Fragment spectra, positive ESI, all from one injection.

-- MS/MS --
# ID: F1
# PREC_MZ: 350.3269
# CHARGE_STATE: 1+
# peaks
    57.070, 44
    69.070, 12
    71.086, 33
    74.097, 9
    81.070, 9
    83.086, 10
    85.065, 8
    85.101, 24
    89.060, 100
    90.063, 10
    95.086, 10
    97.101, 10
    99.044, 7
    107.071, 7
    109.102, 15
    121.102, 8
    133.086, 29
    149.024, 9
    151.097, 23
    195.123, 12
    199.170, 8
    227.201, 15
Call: Ion formula probably C19H44NO4+. tR 345 s.
Fragment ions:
- 57.070 C4H9+
- 69.070 C5H9+
- 71.086 C5H11+
- 81.070 C6H9+
- 83.086 C6H11+
- 85.065 C5H9O+
- 85.101 C6H13+
- 95.086 C7H11+
- 97.101 C7H13+
- 99.044 C5H7O2+
- 107.071 C4H11O3+
- 109.102 C8H13+
- 151.097 C6H15O4+ (loss of C13H29N)
Chance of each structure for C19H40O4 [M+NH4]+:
- 2-[2-(2-tridecoxyethoxy)ethoxy]ethanol, CCCCCCCCCCCCCOCCOCCOCCO (45%)
- something else (55%)

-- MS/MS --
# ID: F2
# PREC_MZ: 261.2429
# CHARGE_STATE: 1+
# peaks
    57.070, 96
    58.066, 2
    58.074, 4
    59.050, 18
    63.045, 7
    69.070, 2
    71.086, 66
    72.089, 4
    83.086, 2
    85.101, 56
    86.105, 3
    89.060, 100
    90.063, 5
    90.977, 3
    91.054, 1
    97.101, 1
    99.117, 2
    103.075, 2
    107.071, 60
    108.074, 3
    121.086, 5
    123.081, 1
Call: [M+H]+ of C15H32O3; probably 2-(2-undecoxyethoxy)ethanol, CCCCCCCCCCCOCCOCCO or a near isomer. tR 346 s.
Fragment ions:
- 57.070 C4H9+
- 59.050 C3H7O+
- 63.045 C2H7O2+ (loss of C13H26O)
- 71.086 C5H11+ (loss of C10H22O3)
- 85.101 C6H13+ (loss of C9H20O3)
- 107.071 C4H11O3+ (loss of C11H22)
Chance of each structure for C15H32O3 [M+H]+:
- 2-(2-undecoxyethoxy)ethanol, CCCCCCCCCCCOCCOCCO (73%)
- something else (27%)

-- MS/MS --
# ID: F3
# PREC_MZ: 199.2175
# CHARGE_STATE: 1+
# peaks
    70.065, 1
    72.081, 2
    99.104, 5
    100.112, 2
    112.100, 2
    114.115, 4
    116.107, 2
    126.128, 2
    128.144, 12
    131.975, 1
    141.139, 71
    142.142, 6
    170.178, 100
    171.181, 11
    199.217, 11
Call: Formula candidates: C12H27N2+ (80% of fragment height). If right, neutral C12H26N2, [M+H]+. Under C12H27N2+: fragment formulas: 141.139 C8H17N2+, 128.144 C8H18N+. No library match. tR 349 s.

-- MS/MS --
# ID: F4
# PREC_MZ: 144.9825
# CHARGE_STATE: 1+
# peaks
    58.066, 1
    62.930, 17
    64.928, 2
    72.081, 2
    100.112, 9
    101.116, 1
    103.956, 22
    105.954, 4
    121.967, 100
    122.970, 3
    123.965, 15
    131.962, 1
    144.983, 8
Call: Likely inorganic or metal-containing ion. tR 350 s.

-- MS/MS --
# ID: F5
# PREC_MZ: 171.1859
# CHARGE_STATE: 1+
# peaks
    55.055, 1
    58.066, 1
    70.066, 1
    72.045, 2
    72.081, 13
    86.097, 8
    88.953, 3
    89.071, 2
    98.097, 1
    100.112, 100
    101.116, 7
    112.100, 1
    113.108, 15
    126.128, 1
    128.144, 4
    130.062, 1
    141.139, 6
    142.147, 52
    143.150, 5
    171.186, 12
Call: Likely formula C10H22N2 ([M+H]+, ion C10H23N2+). tR 351 s.
Fragment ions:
- 72.081 C4H10N+ (loss of C6H13N)
- 86.097 C5H12N+ (loss of C5H11N)
- 100.112 C6H14N+ (loss of C4H9N)
- 113.108 C6H13N2+ (loss of C4H10)
- 128.144 C8H18N+ (loss of C2H5N)
- 141.139 C8H17N2+ (loss of C2H6)
- 171.186 C10H23N2+ precursor
Chance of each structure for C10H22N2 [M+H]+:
- N,N,N',N'-tetraethylethene-1,2-diamine, CCN(C=CN(CC)CC)CC (17%)
- something else (83%)

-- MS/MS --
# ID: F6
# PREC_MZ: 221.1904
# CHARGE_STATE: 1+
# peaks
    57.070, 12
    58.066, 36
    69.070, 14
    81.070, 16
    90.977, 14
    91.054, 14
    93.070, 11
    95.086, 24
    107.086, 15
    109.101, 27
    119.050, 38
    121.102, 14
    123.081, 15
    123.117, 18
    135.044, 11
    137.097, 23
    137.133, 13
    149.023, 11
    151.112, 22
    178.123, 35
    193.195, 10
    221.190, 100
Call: The ion is C15H25O+. Possibly formed in the source. tR 352 s.
Fragment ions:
- 57.070 C4H9+ (loss of C11H16O)
- 69.070 C5H9+ (loss of C10H16O)
- 81.070 C6H9+ (loss of C9H16O)
- 91.054 C7H7+ (loss of C8H18O)
- 93.070 C7H9+ (loss of C8H16O)
- 95.086 C7H11+ (loss of C8H14O)
- 107.086 C8H11+ (loss of C7H14O)
- 109.101 C8H13+ (loss of C7H12O)
- 123.081 C8H11O+ (loss of C7H14)
- 137.097 C9H13O+ (loss of C6H12)
- 137.133 C10H17+ (loss of C5H8O)
- 151.112 C10H15O+ (loss of C5H10)
- 193.195 C14H25+ (loss of CO)
- 221.190 C15H25O+ precursor

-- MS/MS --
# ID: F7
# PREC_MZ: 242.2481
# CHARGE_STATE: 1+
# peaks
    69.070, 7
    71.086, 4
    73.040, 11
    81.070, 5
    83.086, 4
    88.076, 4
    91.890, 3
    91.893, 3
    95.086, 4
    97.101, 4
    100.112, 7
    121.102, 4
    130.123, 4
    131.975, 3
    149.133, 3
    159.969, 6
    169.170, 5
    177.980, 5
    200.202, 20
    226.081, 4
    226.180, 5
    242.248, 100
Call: Ion formula probably C15H32NO+. tR 353 s.
Fragment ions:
- 69.070 C5H9+ (loss of C10H23NO)
- 71.086 C5H11+ (loss of C10H21NO)
- 81.070 C6H9+ (loss of C9H23NO)
- 83.086 C6H11+ (loss of C9H21NO)
- 88.076 C4H10NO+ (loss of C11H22)
- 95.086 C7H11+ (loss of C8H21NO)
- 97.101 C7H13+ (loss of C8H19NO)
- 100.112 C6H14N+ (loss of C9H18O)
- 130.123 C7H16NO+ (loss of C8H16)
- 200.202 C12H26NO+ (loss of C3H6)
- 242.248 C15H32NO+ precursor
Chance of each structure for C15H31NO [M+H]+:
- octapinol, CCCC(CCC)CC1CCN(CCO)CC1 (10%)
- something else (90%)

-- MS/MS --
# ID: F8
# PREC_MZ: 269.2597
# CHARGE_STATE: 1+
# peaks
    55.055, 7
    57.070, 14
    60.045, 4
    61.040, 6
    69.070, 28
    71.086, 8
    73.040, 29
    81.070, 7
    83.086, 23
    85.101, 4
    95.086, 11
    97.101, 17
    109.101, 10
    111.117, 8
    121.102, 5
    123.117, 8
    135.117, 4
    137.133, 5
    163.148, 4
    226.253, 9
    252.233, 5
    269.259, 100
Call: Likely formula C16H32N2O ([M+H]+, ion C16H33N2O+). tR 356 s.
Fragment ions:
- 55.055 C4H7+
- 57.070 C4H9+
- 60.045 C2H6NO+
- 69.070 C5H9+
- 71.086 C5H11+ (loss of C11H22N2O)
- 73.040 C2H5N2O+ (loss of C14H28)
- 81.070 C6H9+ (loss of C10H24N2O)
- 83.086 C6H11+ (loss of C10H22N2O)
- 85.101 C6H13+ (loss of C10H20N2O)
- 95.086 C7H11+ (loss of C9H22N2O)
- 97.101 C7H13+ (loss of C9H20N2O)
- 109.101 C8H13+ (loss of C8H20N2O)
- 111.117 C8H15+ (loss of C8H18N2O)
- 135.117 C10H15+ (loss of C6H18N2O)
- 137.133 C10H17+ (loss of C6H16N2O)
- 226.253 C15H32N+ (loss of HNCO)
- 252.233 C16H30NO+ (loss of NH3)
- 269.259 C16H33N2O+ precursor

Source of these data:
Instrument: Q Exactive
Run type: blank
Study: U19 T1000 Serum Untargeted Metabolomics
Accession: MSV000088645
